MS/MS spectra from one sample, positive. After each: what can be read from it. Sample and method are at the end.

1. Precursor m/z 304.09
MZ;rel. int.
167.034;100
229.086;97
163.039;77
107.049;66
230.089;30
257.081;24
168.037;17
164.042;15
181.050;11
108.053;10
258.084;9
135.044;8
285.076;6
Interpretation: Ion formula probably C16H15O6+. What was isolated is the M+1 isotope of that ion. Retention 258 s.

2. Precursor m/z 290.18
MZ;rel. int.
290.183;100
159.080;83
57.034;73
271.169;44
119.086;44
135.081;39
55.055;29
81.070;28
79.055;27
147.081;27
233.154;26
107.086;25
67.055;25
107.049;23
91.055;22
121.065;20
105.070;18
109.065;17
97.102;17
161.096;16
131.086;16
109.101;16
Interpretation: By mass alone: 109.101 C8H13+, 97.102 C7H13+, 81.070 C6H9+, 79.055 C6H7+, 67.055 C5H7+, 57.034 C3H5O+, 55.055 C4H7+. Retention 259 s.

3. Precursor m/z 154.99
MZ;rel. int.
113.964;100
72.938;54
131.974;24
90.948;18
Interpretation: Reads as inorganic or metal-containing ion. Retention 260 s.

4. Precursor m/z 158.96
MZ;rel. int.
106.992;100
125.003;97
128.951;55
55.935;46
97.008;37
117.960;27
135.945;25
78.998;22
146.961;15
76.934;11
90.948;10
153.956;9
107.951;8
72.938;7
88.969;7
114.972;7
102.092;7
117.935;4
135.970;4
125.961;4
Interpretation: Likely calcium adduct ion: CaC4H2NO2Na+. Retention 261 s.

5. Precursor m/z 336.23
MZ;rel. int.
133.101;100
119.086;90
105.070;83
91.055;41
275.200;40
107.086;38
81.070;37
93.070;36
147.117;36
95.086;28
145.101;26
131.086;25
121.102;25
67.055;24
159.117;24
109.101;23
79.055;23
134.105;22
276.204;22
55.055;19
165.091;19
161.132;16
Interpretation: By mass alone: 161.132 C12H17+, 159.117 C12H15+, 147.117 C11H15+, 145.101 C11H13+, 133.101 C10H13+, 131.086 C10H11+, 119.086 C9H11+, 109.101 C8H13+, 107.086 C8H11+, 105.070 C8H9+, 95.086 C7H11+, 93.070 C7H9+, 91.055 C7H7+, 81.070 C6H9+, 79.055 C6H7+, 67.055 C5H7+, 55.055 C4H7+. Often a marker: 91.055 (benzyl or tropylium); isomers are possible. Retention 261 s.

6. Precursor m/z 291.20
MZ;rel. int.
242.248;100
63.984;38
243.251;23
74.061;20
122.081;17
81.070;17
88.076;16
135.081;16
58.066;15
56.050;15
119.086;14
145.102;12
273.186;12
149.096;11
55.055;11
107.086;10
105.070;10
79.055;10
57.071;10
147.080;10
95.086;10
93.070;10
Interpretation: By mass alone: 122.081 C4H12NO3+, 88.076 C4H10NO+, 81.070 C6H9+, 79.055 C6H7+, 74.061 C3H8NO+, 58.066 C3H8N+, 57.071 C4H9+, 56.050 C3H6N+, 55.055 C4H7+. Retention 261 s.

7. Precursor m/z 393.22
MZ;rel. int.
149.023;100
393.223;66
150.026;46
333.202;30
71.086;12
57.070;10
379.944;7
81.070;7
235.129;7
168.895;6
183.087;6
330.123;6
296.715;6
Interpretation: By mass alone: 81.070 C6H9+, 71.086 C5H11+, 57.070 C4H9+. Retention 264 s.

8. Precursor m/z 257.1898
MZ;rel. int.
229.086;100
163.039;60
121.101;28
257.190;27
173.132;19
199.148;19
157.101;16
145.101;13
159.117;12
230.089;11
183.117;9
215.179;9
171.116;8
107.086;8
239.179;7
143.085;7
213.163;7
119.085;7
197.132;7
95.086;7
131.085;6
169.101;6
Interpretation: By mass alone: 173.132 C13H17+, 171.116 C13H15+, 169.101 C13H13+, 159.117 C12H15+, 157.101 C12H13+, 145.101 C11H13+, 143.085 C11H11+, 131.085 C10H11+, 119.085 C9H11+, 107.086 C8H11+, 95.086 C7H11+. Retention 264 s.

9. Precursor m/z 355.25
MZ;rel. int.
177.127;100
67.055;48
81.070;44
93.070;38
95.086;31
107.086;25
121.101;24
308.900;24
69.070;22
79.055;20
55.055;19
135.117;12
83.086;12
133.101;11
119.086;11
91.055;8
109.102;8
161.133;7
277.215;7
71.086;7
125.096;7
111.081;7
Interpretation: By mass alone: 161.133 C12H17+, 135.117 C10H15+, 133.101 C10H13+, 125.096 C8H13O+, 119.086 C9H11+, 111.081 C7H11O+, 109.102 C8H13+, 107.086 C8H11+, 95.086 C7H11+, 93.070 C7H9+, 91.055 C7H7+, 83.086 C6H11+, 81.070 C6H9+, 79.055 C6H7+, 71.086 C5H11+, 69.070 C5H9+, 67.055 C5H7+, 55.055 C4H7+. Retention 265 s.

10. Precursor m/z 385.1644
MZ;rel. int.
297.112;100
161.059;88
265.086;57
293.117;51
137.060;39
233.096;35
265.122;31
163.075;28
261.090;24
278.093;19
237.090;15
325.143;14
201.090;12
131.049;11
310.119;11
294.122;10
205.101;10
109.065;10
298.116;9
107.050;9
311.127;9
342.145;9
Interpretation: By mass alone: 109.065 C7H9O+, 107.050 C7H7O+. Retention 266 s.

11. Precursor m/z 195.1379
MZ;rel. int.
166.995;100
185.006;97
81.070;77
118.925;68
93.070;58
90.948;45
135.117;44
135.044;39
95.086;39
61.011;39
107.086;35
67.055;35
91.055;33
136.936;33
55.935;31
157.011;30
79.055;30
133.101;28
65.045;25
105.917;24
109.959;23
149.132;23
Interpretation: By mass alone: 149.132 C11H17+, 135.117 C10H15+, 133.101 C10H13+, 107.086 C8H11+, 95.086 C7H11+, 93.070 C7H9+, 91.055 C7H7+, 81.070 C6H9+, 79.055 C6H7+, 67.055 C5H7+. Often a marker: 91.055 (benzyl or tropylium); isomers are possible. Retention 266 s.

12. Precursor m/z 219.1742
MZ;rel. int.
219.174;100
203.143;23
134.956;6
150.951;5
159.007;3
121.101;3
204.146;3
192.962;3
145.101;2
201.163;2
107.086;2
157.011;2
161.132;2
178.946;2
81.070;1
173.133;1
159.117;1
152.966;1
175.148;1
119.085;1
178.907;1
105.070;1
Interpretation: By mass alone: 145.101 C11H13+, 107.086 C8H11+, 81.070 C6H9+. Retention 267 s.

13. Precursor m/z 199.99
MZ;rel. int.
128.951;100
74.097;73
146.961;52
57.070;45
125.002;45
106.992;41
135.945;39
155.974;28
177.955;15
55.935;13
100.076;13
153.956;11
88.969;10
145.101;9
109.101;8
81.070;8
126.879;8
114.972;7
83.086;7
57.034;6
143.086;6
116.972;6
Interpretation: Likely iron adduct ion: FeC4H13O3Cl+. Retention 267 s.

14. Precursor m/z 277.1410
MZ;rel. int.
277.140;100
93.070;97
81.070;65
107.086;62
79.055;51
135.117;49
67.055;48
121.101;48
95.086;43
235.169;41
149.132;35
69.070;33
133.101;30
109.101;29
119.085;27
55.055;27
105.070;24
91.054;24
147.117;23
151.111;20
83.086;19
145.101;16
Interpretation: By mass alone: 149.132 C11H17+, 147.117 C11H15+, 135.117 C10H15+, 133.101 C10H13+, 119.085 C9H11+, 109.101 C8H13+, 107.086 C8H11+, 105.070 C8H9+, 95.086 C7H11+, 93.070 C7H9+, 91.054 C7H7+, 83.086 C6H11+, 81.070 C6H9+, 79.055 C6H7+, 69.070 C5H9+, 67.055 C5H7+, 55.055 C4H7+. Often a marker: 91.054 (benzyl or tropylium); isomers are possible. Retention 268 s.

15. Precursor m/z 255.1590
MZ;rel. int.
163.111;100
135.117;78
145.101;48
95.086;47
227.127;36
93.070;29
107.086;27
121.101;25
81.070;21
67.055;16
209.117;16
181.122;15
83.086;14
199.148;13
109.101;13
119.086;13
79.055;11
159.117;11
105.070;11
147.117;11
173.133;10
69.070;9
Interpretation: By mass alone: 147.117 C11H15+, 135.117 C10H15+, 119.086 C9H11+, 109.101 C8H13+, 107.086 C8H11+, 105.070 C8H9+, 95.086 C7H11+, 93.070 C7H9+, 83.086 C6H11+, 81.070 C6H9+, 79.055 C6H7+, 69.070 C5H9+, 67.055 C5H7+. Retention 268 s.

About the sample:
Organism: Euphorbiaceae
Instrument: Q-Exactive Plus
Preparation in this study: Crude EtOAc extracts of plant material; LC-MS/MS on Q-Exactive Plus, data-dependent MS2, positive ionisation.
Setting: New Caledonia
Material: plant crude extract
Extract: ethyl acetate
Method: Q-Exactive Plus, ddMS2, positive mode
Data set: New Caledonian Euphorbiaceae part2
